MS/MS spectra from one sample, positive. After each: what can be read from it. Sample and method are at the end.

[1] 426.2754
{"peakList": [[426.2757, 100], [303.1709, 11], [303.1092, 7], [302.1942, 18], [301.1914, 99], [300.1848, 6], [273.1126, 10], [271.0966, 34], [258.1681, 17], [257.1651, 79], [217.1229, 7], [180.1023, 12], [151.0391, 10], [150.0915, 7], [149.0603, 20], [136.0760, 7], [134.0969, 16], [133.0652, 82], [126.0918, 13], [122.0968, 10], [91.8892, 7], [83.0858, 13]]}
Candidate ion formulas, none certain: C25H36N3O3+, score 0.56. The first would be C25H35N3O3 as [M+H]+. If C25H36N3O3+: peaks explained: 303.1709 C17H23N2O3+, 301.1914 C18H25N2O2+, 257.1651 C16H21N2O+, 217.1229 C14H17O2+, 180.1023 C10H14NO2+, 151.0391 C8H7O3+, 150.0915 C9H12NO+, 149.0603 C9H9O2+, 136.0760 C8H10NO+, 134.0969 C9H12N+, 133.0652 C9H9O+, 126.0918 C7H12NO+, 122.0968 C8H12N+, 83.0858 C6H11+. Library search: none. Retention time: 3.6 min.

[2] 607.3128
{"peakList": [[330.1874, 4], [329.1839, 13, "C16H27NO6+•"], [317.1500, 6, "C17H21N2O4+"], [304.1740, 5], [303.1706, 46, "C17H23N2O3+"], [181.1056, 5], [180.1023, 100, "C10H14NO2+"], [124.0760, 10, "C7H10NO+"]]}
Ion C33H43N4O7+, likely [M+H]+ of C33H42N4O7; structure open. Likely class: Tetrapyrroles and derivatives. This scan alone may not settle the call. Estimated probability 0.82. Retention time: 3.6 min.

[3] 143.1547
{"peakList": [[143.1546, 16, "precursor"], [121.9664, 19], [120.0239, 13], [115.1187, 6], [114.1154, 100], [113.1075, 5, "C6H13N2+ (loss of C2H6)"], [103.9558, 4], [102.9704, 6], [100.1122, 62, "C6H14N+ (loss of C2H5N)"], [98.0965, 7, "C6H12N+ (loss of C2H7N)"], [88.0233, 18], [86.0966, 5, "C5H12N+ (loss of C3H7N)"], [85.0762, 8, "C4H9N2+ (loss of C4H10)"], [84.9598, 31], [79.0181, 31], [72.0811, 24, "C4H10N+ (loss of C4H9N)"], [70.0129, 4]]}
Ion C8H19N2+, likely [M+H]+ of C8H18N2; structure open. Estimated probability 0.81. Retention time: 3.6 min.

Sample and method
Organism or sample type: Homo sapiens
Instrument: Q Exactive
Preparation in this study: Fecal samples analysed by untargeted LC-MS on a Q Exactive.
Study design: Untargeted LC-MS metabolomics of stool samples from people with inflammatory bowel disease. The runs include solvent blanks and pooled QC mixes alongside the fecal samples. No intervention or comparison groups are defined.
Clinical group: inflammatory bowel disease
Material: feces
Dataset: IBD Stool Samples Metabolomics
Tags: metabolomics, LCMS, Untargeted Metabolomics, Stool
